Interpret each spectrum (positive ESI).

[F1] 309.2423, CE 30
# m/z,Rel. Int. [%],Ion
79.954,70,
99.081,50,C6H11O+
109.101,100,C8H13+
121.101,62,C9H13+
123.080,91,C8H11O+
123.117,57,C9H15+
167.105,53,
Which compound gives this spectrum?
Best ion formula, uncertain: C19H33O3+. Possibly formed in the source. (p = 0.83) The spectrum may be mixed. Retention time: 93 s.

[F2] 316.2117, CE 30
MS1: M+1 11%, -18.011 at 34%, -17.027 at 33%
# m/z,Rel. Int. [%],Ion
84.879,15,
98.975,16,
102.091,58,C5H12NO+
111.043,19,C6H7O2+
123.116,30,C9H15+
169.085,14,C9H13O3+
216.123,28,C10H18NO4+
316.213,100,C16H30NO5+ (precursor)
Which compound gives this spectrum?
Tentatively COC(=O)CCC(=O)OCCN1C(C)(C)CC(O)CC1(C)C (C16H29NO5, [M+H]+). (p = 0.60). Retention time: 93 s.
Chance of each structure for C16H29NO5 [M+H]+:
- 0.60 COC(=O)CCC(=O)OCCN1C(C)(C)CC(O)CC1(C)C
- 0.40 something else

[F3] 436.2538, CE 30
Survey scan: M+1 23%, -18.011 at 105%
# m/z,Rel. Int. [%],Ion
73.993,92,
86.076,77,
97.065,92,C6H9O+
99.044,73,C5H7O2+
113.060,100,C6H9O2+
What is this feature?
Best ion formula, uncertain: C20H38NO9+. The call may need more than this one scan. (p = 0.66). Retention time: 93 s.

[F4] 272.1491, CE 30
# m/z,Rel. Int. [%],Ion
63.895,36,
111.044,100,C6H7O2+
112.144,33,
133.094,38,
134.102,39,
156.189,35,
167.107,89,C10H15O2+
209.116,57,C12H17O3+
255.124,59,
Annotation?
C13H22NO5+; most likely C13H18O5 as [M+NH4]+. No structure assigned. This scan alone may not settle the call. (p = 0.86) The spectrum may be mixed. Retention time: 93 s.

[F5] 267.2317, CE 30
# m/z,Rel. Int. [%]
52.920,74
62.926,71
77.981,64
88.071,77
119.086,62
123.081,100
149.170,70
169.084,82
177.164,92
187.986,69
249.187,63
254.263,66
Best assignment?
Best ion formula, uncertain: C17H31O2+. Much of the strong signal is not assigned to this ion. The spectrum may be mixed. Retention time: 93 s.

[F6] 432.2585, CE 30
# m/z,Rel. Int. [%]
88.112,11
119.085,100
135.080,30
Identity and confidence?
By mass alone: 135.080 C9H11O+, 119.085 C9H11+, 88.112 C5H14N+. Formula: undetermined. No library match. The spectrum may be mixed. Retention time: 93 s.

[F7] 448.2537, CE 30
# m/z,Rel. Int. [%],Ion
88.112,100,C5H14N+
97.064,34,C6H9O+
113.059,22,C6H9O2+
307.073,24,
Best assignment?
Best ion formula, uncertain: C21H38NO9+. This ion alone may not settle the call. (p = 0.74) The spectrum may be mixed. Retention time: 93 s.

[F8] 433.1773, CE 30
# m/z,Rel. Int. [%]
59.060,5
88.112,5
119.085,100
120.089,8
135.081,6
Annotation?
By mass alone: 135.081 C9H11O+, 119.085 C9H11+, 88.112 C5H14N+, 59.060 C2H7N2+. Formula: undetermined. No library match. The spectrum may be mixed. Retention time: 93 s.

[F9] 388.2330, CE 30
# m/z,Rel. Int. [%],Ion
88.112,21,C5H14N+
115.075,5,C6H11O2+
184.169,100,C11H22NO+
185.173,6,
219.848,4,
262.065,4,
320.885,5,
What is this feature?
Best ion formula, uncertain: C19H34NO7+. This scan alone may not settle the call. (p = 0.84) The spectrum may be mixed. Retention time: 93 s.

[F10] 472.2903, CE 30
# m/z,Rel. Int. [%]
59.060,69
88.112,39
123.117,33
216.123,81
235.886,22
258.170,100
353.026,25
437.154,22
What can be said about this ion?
By mass alone: 123.117 C9H15+, 88.112 C5H14N+, 59.060 C2H7N2+. Formula: undetermined. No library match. The spectrum may be mixed. Retention time: 93 s.

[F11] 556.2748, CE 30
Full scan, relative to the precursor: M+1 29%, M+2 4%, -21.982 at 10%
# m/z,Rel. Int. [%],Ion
81.070,15,C6H9+
99.080,5,C6H11O+
153.091,6,C9H13O2+
155.107,5,C9H15O2+
225.112,100,C12H17O4+
395.206,13,C21H31O7+
467.229,12,C27H33NO6+•
What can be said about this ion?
C27H42NO11+; most likely C27H38O11 as [M+NH4]+. No structure assigned. Likely class: Carboxylic acids and derivatives. (p = 0.85). Retention time: 94 s.
Chance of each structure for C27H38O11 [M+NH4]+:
- 0.46 C=CC(=O)OCC(CC)(COCCC(=O)OCC(CC)(COC(=O)C=C)COC(=O)C=C)COC(=O)C=C
- 0.04 C=CC(=O)OCCC(=O)OCC(CC)(COCC(CC)(COC(=O)C=C)COC(=O)C=C)COC(=O)C=C (in silico)
- 0.50 something else

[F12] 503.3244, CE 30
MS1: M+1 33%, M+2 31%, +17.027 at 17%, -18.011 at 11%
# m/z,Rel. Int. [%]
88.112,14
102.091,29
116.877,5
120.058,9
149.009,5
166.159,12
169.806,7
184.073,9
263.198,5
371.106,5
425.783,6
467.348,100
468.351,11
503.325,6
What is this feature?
Losses from the precursor: HCl to 467.348. By mass alone: 102.091 C5H12NO+, 88.112 C5H14N+. Candidate ion formulas, none certain: C26H48ClN2O5+ 0.08. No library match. Retention time: 94 s.

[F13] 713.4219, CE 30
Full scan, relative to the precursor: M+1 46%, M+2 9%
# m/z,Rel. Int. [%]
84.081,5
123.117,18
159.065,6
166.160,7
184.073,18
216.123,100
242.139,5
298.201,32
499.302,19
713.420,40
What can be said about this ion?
By mass alone: 123.117 C9H15+, 84.081 C5H10N+. Formula: undetermined. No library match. Retention time: 94 s.

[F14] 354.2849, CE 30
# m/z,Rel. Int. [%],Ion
61.921,22,
88.112,27,
103.075,100,C5H11O2+
123.080,26,C8H11O+
129.055,31,C6H9O3+
165.828,25,
What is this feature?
Ion formula C17H40NO6+; adduct and structure open. This scan alone may not settle the call. (p = 0.97) The spectrum may be mixed. Retention time: 94 s.

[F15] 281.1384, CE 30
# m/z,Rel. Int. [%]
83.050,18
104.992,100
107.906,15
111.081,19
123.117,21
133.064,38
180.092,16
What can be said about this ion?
Best ion formula, uncertain: C15H21O5+. This scan alone may not settle the call. The spectrum may be mixed. Retention time: 94 s.

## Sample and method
Acquired on: Thermo Orbitrap ID-X Tribrid
This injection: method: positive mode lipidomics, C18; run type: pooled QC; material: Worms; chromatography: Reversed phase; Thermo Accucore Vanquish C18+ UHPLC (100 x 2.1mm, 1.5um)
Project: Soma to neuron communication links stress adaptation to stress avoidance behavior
